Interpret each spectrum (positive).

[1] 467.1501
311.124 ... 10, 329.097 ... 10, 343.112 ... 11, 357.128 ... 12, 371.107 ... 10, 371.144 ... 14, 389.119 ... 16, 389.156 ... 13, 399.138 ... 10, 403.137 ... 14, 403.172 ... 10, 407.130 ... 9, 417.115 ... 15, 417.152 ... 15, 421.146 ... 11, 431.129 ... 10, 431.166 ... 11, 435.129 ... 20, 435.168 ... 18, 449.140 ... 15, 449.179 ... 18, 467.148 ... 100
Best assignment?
C22H27O11+; most likely C22H26O11 as [M+H]+. No structure assigned. RT = 276 s

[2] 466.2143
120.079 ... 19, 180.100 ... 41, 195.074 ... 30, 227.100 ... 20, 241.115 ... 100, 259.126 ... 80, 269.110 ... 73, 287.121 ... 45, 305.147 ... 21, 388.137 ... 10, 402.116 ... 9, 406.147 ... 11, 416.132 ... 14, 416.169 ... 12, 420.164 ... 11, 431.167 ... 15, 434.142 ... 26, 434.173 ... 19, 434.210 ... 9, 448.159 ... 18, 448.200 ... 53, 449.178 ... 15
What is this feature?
Ranked ion formulas (unconfirmed): C22H32N3O8+ (57% of fragment height). Top candidate: [M+H]+ of C22H31N3O8. If C22H32N3O8+: fragment formulas: 305.147 C16H21N2O4+, 287.121 C12H19N2O6+, 269.110 C12H17N2O5+, 259.126 C11H19N2O5+, 241.115 C11H17N2O4+, 227.100 C10H15N2O4+, 195.074 C9H11N2O3+, 180.100 C10H14NO2+, 120.079 C8H10N+. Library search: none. RT = 279 s

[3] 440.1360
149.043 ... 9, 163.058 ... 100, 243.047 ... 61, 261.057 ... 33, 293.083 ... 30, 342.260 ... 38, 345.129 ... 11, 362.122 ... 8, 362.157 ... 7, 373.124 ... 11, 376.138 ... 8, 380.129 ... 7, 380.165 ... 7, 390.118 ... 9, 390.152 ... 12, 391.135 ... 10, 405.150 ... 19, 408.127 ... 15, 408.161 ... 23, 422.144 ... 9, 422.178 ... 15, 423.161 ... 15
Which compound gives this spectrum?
Fragments with one fitting formula: 163.058 C6H11O5+, 149.043 C5H9O5+. No confident formula. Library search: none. RT = 299 s

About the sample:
Listed for the study as a whole: Synechococcus, environmental samples
Instrument: Orbitrap Fusion
Preparation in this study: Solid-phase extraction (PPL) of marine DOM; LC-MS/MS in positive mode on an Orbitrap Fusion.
Material: algal extract diluted in marine DOM
Method: positive mode MS2, Orbitrap Fusion
Study: DOM Interlab-LCMS 2021 - lab20
Tags: DOM, Inter-Lab study
MassIVE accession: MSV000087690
